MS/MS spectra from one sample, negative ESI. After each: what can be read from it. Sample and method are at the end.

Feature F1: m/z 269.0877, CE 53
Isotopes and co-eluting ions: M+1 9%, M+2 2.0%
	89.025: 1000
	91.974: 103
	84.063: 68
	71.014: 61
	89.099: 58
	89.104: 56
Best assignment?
Neutral losses: C6H12O6 to 89.025. Tentative composition C9H17O9-. A better scan would help confirm this. Eluted at 511 s.

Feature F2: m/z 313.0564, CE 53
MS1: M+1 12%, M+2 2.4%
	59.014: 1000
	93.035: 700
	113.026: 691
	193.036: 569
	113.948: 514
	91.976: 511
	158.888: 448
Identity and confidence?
C13H13O9-; most likely C13H14O9 as [M-H]-. No structure assigned. A better scan would help confirm this. Eluted at 511 s.
Structure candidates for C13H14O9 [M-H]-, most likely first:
  O=C(OC1OC(C(=O)O)C(O)C(O)C1O)c1ccc(O)cc1: 0.09
  1-Salicylate glucuronide, O=C(O)c1ccccc1OC1OC(C(=O)O)C(O)C(O)C1O: 0.04
  Salicylacyl glucuronide, O=C(OC1OC(C(=O)O)C(O)C(O)C1O)c1ccccc1O: 0.03
  not listed: 0.84

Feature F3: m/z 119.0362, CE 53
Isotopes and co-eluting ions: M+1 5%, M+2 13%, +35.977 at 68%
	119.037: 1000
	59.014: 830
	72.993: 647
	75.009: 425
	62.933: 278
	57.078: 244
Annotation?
Tentative composition C5H3N4-. Some main peaks are unassigned, so the spectrum may be mixed. Eluted at 512 s.

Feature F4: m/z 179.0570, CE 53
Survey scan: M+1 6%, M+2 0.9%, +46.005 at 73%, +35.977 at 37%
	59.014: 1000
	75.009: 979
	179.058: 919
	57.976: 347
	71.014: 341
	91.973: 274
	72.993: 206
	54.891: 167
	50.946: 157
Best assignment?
Tentative composition C7H7N4O2-. A better scan would help confirm this. Eluted at 514 s.

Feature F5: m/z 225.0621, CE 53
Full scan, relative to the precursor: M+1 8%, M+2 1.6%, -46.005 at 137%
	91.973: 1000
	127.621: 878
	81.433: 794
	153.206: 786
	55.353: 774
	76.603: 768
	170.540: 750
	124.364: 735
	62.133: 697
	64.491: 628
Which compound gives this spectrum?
Tentative composition C8H9N4O4-. Another ion of the same compound would help confirm this. Some main peaks are unassigned, so the spectrum may be mixed. Eluted at 514 s.

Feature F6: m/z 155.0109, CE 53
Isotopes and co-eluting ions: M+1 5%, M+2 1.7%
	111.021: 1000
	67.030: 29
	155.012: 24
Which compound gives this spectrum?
Neutral losses: CO2 to 111.021. Tentative composition C3H8O5P-. Eluted at 515 s.

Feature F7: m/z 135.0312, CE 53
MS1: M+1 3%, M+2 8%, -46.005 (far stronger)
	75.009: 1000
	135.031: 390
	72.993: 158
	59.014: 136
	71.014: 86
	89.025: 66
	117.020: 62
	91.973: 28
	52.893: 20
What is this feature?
Not annotated. Eluted at 515 s.

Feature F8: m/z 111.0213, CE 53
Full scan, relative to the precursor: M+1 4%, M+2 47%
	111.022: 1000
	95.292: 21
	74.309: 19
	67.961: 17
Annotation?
Tentative composition C2H8O3P-. May be an in-source fragment. Eluted at 515 s.

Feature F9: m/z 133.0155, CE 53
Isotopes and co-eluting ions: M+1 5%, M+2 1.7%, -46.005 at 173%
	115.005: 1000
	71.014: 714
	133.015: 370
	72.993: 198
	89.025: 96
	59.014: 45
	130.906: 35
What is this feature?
Neutral losses: H2O to 115.005. Eluted at 515 s.

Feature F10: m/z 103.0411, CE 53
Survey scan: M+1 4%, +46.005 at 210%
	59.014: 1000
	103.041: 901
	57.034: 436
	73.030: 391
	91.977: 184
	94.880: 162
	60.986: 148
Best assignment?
No confident match or formula. Eluted at 515 s.

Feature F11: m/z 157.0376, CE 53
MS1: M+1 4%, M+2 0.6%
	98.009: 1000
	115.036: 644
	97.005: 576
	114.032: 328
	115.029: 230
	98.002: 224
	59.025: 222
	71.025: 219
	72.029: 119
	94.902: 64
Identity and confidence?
Neutral losses: HNCO to 114.032. C4H5N4O3-; most likely C4H6N4O3 as [M-H]-. No structure assigned. Some main peaks are unassigned, so the spectrum may be mixed. Eluted at 518 s.

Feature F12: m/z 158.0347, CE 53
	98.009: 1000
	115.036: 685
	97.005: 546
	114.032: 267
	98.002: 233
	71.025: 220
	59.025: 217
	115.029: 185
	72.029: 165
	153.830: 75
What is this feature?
Unassigned. The spectrum may be mixed. Eluted at 521 s.

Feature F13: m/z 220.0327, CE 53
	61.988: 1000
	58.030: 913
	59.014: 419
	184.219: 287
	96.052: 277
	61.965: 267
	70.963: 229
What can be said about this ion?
No confident match or formula. Eluted at 521 s.

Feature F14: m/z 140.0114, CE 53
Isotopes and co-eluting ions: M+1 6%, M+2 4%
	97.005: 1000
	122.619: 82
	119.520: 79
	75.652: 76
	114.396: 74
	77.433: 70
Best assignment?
Neutral losses: HNCO to 97.005. Tentative composition C2H7NO4P-. A better scan would help confirm this. Eluted at 522 s.

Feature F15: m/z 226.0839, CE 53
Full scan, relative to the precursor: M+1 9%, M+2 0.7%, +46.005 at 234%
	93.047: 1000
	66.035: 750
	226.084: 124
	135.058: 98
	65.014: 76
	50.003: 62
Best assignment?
Assigned ions: 93.047 C5H5N2-, 66.035 C4H4N-, 65.014 C3HN2-, 50.003 C3N-. [M-H]- of C9H13N3O4, probably Deoxycytidine, N=c1ccn(C2CC(O)C(CO)O2)c(O)n1. Likely class: Pyrimidine nucleosides. Eluted at 524 s.
Structure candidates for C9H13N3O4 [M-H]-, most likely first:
  Deoxycytidine, N=c1ccn(C2CC(O)C(CO)O2)c(O)n1: 0.89
  not listed: 0.11

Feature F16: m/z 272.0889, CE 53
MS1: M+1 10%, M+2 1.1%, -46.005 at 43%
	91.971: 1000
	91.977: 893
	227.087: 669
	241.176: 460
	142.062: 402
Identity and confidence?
Tentative composition C10H14N3O6-. Another ion of the same compound would help confirm this. Some main peaks are unassigned, so the spectrum may be mixed. Eluted at 524 s.

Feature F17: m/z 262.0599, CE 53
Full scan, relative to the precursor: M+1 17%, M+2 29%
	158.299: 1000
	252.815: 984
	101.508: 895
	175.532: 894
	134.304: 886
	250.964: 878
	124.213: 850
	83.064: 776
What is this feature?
Tentative composition C9H13ClN3O4-. Another ion of the same compound would help confirm this. Some main peaks are unassigned, so the spectrum may be mixed. Eluted at 524 s.

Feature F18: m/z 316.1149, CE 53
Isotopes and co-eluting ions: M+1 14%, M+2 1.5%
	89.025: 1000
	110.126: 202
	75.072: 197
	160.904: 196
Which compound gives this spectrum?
Tentative composition C12H18N3O7-. Another ion of the same compound would help confirm this. Eluted at 527 s.

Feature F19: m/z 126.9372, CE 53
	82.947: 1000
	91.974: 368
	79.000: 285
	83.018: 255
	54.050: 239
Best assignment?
Reads as inorganic or metal-containing ion. A better scan would help confirm this. Eluted at 528 s.

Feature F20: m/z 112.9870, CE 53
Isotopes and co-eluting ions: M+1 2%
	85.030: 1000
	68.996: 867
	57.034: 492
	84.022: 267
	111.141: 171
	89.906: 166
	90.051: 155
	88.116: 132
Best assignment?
Not annotated. Eluted at 531 s.

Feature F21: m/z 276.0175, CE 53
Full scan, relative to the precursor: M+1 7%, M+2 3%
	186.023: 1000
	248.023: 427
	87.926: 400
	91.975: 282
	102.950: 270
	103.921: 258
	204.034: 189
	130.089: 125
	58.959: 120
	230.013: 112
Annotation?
Likely iron adduct ion: FeC8H14NO6-. Eluted at 531 s.

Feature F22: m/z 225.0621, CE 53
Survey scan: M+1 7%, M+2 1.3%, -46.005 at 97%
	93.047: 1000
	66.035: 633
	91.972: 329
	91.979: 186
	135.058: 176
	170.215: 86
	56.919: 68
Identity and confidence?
Unknown. Eluted at 531 s.

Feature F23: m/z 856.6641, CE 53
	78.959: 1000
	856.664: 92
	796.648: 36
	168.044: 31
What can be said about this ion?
A weak lead: SM 42:3;O2, C47H91N2O6P, [M+HCOO]-. The selected precursor is its M+1 isotope peak. Eluted at 531 s.

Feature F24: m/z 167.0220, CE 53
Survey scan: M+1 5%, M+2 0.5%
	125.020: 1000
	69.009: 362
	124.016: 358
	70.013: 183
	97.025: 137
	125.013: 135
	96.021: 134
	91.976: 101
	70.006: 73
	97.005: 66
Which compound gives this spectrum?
Neutral losses: C2H2O to 125.013, HNCO to 124.016. Fragment formulas: 124.016 C4H2N3O2-, 97.005 C3HN2O2-, 96.021 C3H2N3O-, 69.009 C2HN2O-. Tentative composition C5H3N4O3-. Some main peaks are unassigned, so the spectrum may be mixed. Eluted at 534 s.

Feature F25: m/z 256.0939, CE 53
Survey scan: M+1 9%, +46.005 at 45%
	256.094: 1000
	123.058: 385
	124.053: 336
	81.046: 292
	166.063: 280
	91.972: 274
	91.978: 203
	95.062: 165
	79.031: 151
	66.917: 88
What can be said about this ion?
Neutral losses: C5H8O4 to 124.053. Peaks explained: 166.063 C7H8N3O2-, 95.062 C5H7N2-, 81.046 C4H5N2-, 79.031 C4H3N2-. Tentatively 5-Methylcytidine, Cc1cn(C2OC(CO)C(O)C2O)c(=O)nc1N (C10H15N3O5, [M-H]-). Likely class: Pyrimidine nucleosides. Eluted at 535 s.
Structure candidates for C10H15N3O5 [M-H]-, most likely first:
  5-Methylcytidine, Cc1cn(C2OC(CO)C(O)C2O)c(=O)nc1N: 0.66
  Cc1cn(C2OCC(O)C(O)C2O)c(=O)nc1N: 0.05
  not listed: 0.29

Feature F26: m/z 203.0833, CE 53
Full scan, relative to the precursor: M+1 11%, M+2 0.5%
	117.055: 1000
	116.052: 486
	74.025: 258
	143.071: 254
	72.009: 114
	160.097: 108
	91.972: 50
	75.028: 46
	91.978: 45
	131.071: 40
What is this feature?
No confident match or formula. Eluted at 537 s.

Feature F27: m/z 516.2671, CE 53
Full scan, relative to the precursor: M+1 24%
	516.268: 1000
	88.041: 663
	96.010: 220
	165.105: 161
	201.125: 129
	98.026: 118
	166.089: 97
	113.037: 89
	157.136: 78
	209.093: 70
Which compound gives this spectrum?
Fragment formulas: 201.125 C9H17N2O3-, 166.089 C9H12NO2-, 165.105 C9H13N2O-, 98.026 C4H4NO2-, 96.010 C4H2NO2-, 88.041 C3H6NO2-. C22H38N5O9-; most likely C22H39N5O9 as [M-H]-. No structure assigned. Eluted at 538 s.

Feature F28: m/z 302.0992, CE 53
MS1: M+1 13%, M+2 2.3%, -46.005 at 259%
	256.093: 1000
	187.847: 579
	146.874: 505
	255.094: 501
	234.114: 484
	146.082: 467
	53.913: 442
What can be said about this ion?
Tentative composition C11H16N3O7-. A better scan would help confirm this. Some main peaks are unassigned, so the spectrum may be mixed. Eluted at 538 s.

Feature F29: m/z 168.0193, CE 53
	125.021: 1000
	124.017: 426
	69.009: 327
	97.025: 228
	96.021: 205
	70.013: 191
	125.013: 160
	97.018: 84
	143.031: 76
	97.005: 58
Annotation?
No annotation. The spectrum may be mixed. Eluted at 538 s.

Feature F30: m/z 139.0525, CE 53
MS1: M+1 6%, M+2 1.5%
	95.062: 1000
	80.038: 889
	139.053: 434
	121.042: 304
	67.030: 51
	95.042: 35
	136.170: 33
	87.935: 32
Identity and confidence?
Neutral losses: H2O to 121.042, CO2 to 95.062. Eluted at 538 s.

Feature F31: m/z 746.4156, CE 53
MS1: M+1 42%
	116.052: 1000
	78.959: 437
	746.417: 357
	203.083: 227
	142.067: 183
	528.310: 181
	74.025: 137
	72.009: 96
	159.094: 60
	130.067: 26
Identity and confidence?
No annotation. Eluted at 541 s.

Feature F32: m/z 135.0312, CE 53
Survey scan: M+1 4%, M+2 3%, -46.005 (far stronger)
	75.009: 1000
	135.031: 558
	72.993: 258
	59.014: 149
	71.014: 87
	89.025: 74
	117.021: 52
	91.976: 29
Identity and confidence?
Not annotated. Eluted at 541 s.

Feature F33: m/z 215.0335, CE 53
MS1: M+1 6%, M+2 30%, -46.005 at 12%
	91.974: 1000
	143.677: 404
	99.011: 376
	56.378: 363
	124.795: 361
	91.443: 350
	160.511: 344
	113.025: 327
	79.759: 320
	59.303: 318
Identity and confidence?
Tentative composition C7H8ClN4O2-. Another ion of the same compound would help confirm this. Some main peaks are unassigned, so the spectrum may be mixed. Eluted at 541 s.

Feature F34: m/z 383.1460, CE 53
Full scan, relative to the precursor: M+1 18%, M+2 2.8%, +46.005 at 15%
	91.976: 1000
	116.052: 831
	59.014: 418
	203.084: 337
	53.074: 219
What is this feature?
Neutral losses: C6H12O6 to 203.084. Eluted at 541 s.

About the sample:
Organism: Rattus norvegicus
Acquired on: Thermo Q Exactive Orbitrap
Health: control (group housed)
Time: 3 weeks treatment
Treatment: vehicle (saline)
Material: serum
Sample metadata: group: Control; chromatography: HILIC; SeQuant ZIC-HILIC (150 x 2.1mm,5um)
Dataset: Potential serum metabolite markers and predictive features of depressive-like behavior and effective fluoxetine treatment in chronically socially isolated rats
